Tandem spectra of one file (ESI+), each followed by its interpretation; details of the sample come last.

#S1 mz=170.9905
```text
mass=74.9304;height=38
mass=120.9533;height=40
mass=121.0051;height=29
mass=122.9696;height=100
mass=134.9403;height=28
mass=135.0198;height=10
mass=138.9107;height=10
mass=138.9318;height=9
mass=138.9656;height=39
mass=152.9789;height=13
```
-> Likely inorganic or metal-containing ion. Estimated probability 0.80. Observed at 5.3 min.

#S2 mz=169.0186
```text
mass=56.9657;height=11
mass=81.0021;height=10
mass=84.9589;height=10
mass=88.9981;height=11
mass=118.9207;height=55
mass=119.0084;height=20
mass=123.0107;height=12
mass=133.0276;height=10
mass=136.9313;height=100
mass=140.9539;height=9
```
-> Reads as calcium adduct ion (CaC3H12NO2Cl+). Estimated probability 0.57. Observed at 5.4 min.

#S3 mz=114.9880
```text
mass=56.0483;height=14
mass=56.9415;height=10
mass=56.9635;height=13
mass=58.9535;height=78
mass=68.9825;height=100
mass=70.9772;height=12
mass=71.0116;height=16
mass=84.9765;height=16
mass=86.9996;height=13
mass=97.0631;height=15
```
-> Likely inorganic or metal-containing ion. Estimated probability 0.80. Observed at 4.8 min.

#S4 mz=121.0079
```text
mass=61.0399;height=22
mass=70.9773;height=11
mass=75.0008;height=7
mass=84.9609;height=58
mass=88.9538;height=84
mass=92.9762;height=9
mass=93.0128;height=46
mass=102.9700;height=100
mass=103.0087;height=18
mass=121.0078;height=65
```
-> Likely inorganic or metal-containing ion. Estimated probability 0.80. Observed at 5.4 min.

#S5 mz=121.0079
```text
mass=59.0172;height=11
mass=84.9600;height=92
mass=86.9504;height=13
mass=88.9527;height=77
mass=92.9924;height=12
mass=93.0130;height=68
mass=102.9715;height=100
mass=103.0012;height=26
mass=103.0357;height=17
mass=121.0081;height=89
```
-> Likely inorganic or metal-containing ion. Estimated probability 0.80. Observed at 4.8 min.

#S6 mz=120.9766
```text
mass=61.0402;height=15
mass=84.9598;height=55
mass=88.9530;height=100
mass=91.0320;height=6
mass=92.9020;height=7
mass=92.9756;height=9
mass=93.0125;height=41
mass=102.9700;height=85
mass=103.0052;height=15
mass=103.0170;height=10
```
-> Likely inorganic or metal-containing ion. Estimated probability 0.80. Observed at 5.2 min.

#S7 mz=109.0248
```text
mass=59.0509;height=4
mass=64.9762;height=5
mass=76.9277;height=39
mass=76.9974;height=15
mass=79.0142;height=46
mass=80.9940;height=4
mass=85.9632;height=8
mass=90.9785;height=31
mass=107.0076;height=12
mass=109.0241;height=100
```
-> Mass differences fit CH2O to 79.0142, CH4O to 76.9974. No confident formula. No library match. Observed at 5.1 min.

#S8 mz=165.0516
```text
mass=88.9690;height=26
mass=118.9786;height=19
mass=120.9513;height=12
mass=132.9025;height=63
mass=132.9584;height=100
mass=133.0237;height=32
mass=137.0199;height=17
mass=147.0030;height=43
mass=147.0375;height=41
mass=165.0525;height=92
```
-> Mass differences fit C2H4 to 137.0199, CH4O to 133.0237. No confident formula. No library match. Observed at 5.4 min.

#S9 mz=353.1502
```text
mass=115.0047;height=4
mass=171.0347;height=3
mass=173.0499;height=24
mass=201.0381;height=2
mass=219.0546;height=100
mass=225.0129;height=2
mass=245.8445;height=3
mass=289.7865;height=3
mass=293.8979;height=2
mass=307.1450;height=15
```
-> Mass differences fit CH2O2 to 307.1450. Candidate ion formulas, none certain: C12H25N4O6S+, score 0.11. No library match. Observed at 5.1 min.

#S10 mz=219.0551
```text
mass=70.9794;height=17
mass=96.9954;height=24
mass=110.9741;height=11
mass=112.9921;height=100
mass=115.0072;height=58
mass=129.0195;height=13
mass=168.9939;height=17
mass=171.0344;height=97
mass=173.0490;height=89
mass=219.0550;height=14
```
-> Reads as calcium adduct ion (CaC7H15O5+). Estimated probability 0.93. Observed at 5.3 min.

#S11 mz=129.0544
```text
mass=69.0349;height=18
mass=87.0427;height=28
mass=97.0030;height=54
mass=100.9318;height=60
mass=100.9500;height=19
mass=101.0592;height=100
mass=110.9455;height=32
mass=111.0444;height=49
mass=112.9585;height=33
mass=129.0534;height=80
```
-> Best ion formula, uncertain: C6H9O3+. This ion alone may not settle the call. Observed at 5.5 min.

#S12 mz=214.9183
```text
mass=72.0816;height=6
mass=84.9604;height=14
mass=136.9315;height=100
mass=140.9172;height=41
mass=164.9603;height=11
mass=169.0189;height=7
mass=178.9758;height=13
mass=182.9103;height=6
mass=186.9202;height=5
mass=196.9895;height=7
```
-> Likely inorganic or metal-containing ion. Estimated probability 0.80. Observed at 5.0 min.

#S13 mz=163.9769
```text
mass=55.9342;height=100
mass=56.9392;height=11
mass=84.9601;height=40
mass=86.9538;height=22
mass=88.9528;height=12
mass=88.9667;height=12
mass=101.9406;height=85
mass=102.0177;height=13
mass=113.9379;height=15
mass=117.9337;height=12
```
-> Likely inorganic or metal-containing ion. Estimated probability 0.80. Observed at 5.1 min.

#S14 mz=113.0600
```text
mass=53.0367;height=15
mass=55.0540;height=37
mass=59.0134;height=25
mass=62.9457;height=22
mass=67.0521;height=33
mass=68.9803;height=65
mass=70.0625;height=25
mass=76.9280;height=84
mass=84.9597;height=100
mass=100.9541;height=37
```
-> C6H9O2+; most likely C6H8O2 as [M+H]+. No structure assigned. Some main peaks are unassigned, so the spectrum may be mixed. Observed at 5.4 min.

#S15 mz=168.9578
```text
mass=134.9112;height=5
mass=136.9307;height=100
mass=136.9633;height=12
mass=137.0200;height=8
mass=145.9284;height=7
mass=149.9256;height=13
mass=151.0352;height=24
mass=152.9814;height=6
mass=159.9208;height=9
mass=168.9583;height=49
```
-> Likely inorganic or metal-containing ion. Estimated probability 0.80. Observed at 5.0 min.

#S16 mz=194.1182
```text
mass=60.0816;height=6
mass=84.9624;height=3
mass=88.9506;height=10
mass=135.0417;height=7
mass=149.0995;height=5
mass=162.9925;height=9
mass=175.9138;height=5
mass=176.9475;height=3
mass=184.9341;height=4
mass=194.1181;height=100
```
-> C11H16NO2+; most likely C11H15NO2 as [M+H]+. No structure assigned. Observed at 5.2 min.

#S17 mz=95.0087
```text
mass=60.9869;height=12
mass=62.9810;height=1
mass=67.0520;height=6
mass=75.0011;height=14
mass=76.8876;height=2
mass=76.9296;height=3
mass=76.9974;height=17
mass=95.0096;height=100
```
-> Mass differences fit H2O to 76.9974, HF to 75.0011. No confident formula. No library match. Observed at 5.5 min.

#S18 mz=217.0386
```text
mass=56.9641;height=25
mass=84.9598;height=23
mass=123.0120;height=11
mass=135.0023;height=18
mass=150.9628;height=11
mass=153.0222;height=58 = C7H6ClN2+ (CH2O2 + H2O lost)
mass=166.9586;height=13
mass=167.0016;height=41 = C7H4ClN2O+ (CH6O2 lost)
mass=171.0320;height=100 = C7H8ClN2O+ (CH2O2 lost)
mass=199.0176;height=16
```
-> C8H10ClN2O3+; most likely C8H9ClN2O3 as [M+H]+. No structure assigned. Estimated probability 0.73. Observed at 5.5 min.

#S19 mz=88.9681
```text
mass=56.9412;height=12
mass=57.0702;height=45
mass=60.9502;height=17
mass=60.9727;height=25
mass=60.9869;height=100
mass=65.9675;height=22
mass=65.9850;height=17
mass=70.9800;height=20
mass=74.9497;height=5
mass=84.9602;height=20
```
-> Likely inorganic or metal-containing ion. Estimated probability 0.80. Observed at 5.1 min.

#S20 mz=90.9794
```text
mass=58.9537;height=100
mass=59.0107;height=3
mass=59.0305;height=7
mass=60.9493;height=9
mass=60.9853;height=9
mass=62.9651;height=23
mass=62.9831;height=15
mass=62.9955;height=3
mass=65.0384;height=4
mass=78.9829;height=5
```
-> Likely inorganic or metal-containing ion. Estimated probability 0.80. Observed at 5.5 min.

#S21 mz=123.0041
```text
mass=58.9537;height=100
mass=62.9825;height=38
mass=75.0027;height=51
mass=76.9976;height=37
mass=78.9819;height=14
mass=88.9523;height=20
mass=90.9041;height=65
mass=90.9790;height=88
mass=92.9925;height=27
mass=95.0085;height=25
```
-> Likely inorganic or metal-containing ion. This scan alone may not settle the call. Estimated probability 0.78. Observed at 5.5 min.

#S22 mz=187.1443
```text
mass=55.0543;height=17 = C4H7+
mass=59.0489;height=19 = C3H7O+
mass=74.0601;height=100 = C3H8NO+
mass=96.0822;height=34
mass=111.0923;height=13 = C6H11N2+ (C3H8O2 lost)
mass=112.1002;height=72
mass=114.0918;height=52 = C6H12NO+ (C3H7NO lost)
mass=136.9313;height=50
mass=154.1212;height=26
mass=187.1451;height=44 = C9H19N2O2+ precursor
```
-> C9H19N2O2+; most likely C9H18N2O2 as [M+H]+. No structure assigned. Estimated probability 0.86. Observed at 5.1 min.
Chance of each structure for C9H18N2O2 [M+H]+: CC1(C)CC(=NO)CC(C)(C)N1O, p=25%; 5-ethyl-3-hydroxy-2,2,4,4-tetramethyl-1-oxidoimidazol-1-ium, CCC1=[N+]([O-])C(C)(C)N(O)C1(C)C, p=11%; 3-hydroxy-2,2,4,4,6-pentamethyl-1-oxido-5H-pyrimidin-1-ium, CC1=[N+]([O-])C(C)(C)N(O)C(C)(C)C1, p=7%; CC1=[N+]([O-])C(C)C(C)N(O)C1(C)C, p=5%; something else, p=52%

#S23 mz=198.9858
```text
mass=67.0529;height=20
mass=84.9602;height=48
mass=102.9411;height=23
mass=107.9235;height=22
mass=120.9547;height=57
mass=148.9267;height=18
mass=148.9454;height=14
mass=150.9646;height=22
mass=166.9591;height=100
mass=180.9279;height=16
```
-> Mass differences fit CH4O to 166.9591. No confident formula. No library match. Observed at 4.9 min.

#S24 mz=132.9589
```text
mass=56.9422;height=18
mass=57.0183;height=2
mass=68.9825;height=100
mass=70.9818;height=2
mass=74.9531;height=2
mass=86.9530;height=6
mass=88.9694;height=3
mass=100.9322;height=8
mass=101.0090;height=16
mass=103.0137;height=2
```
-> Likely inorganic or metal-containing ion. Estimated probability 0.80. Observed at 5.4 min.

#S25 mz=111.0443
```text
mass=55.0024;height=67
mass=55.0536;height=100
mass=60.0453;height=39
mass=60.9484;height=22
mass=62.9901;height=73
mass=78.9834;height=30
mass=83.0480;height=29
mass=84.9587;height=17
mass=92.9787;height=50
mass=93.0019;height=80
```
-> Best ion formula, uncertain: C6H7O2+. Some main peaks are unassigned, so the spectrum may be mixed. Observed at 5.5 min.

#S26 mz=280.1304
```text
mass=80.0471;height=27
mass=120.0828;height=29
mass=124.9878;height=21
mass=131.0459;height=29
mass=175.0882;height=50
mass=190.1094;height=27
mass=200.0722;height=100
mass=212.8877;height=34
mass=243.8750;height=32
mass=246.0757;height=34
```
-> The ion is C13H18N3O4+. Observed at 5.3 min.

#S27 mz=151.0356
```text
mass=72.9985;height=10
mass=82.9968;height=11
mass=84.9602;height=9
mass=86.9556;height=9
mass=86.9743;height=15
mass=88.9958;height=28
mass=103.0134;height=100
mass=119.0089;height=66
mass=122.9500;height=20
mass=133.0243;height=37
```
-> Mass differences fit H2O to 133.0243, CH4O to 119.0089. No confident formula. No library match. Observed at 5.5 min.

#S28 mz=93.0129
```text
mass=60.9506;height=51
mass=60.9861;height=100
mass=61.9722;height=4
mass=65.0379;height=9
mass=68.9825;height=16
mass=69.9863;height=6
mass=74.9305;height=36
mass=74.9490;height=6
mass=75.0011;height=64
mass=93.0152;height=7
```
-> Mass differences fit H2O to 75.0011, CH4O to 60.9861. No confident formula. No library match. Observed at 5.1 min.

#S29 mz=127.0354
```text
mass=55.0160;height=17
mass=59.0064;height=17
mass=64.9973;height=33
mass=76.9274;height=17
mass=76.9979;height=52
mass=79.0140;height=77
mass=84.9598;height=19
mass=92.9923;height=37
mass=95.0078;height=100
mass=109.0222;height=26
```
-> Reads as magnesium adduct ion (MgC3H7N2O2+). Estimated probability 0.71. Observed at 5.3 min.

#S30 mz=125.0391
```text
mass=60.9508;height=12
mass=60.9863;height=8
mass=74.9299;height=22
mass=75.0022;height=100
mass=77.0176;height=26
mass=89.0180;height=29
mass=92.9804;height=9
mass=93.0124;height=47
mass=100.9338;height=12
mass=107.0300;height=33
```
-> Reads as aluminium adduct ion (AlC2H10O4+). Estimated probability 0.68. Observed at 5.3 min.

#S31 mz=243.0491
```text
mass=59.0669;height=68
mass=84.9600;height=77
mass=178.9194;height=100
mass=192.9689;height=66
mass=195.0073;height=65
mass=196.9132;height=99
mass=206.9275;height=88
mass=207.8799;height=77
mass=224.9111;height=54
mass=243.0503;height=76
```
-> Likely inorganic or metal-containing ion. Estimated probability 0.65. Observed at 5.4 min.

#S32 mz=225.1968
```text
mass=74.9303;height=5
mass=84.9588;height=11
mass=98.0963;height=100 = C6H12N+
mass=120.9083;height=4
mass=140.1045;height=5
mass=149.9160;height=8
mass=154.8779;height=5
mass=192.9407;height=12
mass=207.1582;height=4
mass=225.1969;height=54 = C13H25N2O+ precursor
```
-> Best ion formula, uncertain: C13H25N2O+. Estimated probability 0.73. Observed at 5.3 min.

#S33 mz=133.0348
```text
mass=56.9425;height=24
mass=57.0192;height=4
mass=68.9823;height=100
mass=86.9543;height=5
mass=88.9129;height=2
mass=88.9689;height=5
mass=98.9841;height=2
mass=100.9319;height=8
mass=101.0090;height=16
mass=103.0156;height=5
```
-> Reads as magnesium adduct ion (MgC3H9O4+). Estimated probability 0.74. Observed at 4.8 min.

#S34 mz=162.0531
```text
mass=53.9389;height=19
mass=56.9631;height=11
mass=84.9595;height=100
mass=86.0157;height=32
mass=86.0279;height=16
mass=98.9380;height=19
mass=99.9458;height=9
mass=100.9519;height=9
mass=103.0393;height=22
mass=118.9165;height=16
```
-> No confident formula. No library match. Observed at 5.1 min.

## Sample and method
Species: Mus musculus
Acquired on: 6545 Q-TOF LC/MS
Run details: treatment: ARDS, sham treatment; extract: chloroform-methanol-water (1:3:1); health: ARDS; latitude and longitude as deposited: 40.00 N, 83.02 W; material: bronchoalveolar lavage fluid
Data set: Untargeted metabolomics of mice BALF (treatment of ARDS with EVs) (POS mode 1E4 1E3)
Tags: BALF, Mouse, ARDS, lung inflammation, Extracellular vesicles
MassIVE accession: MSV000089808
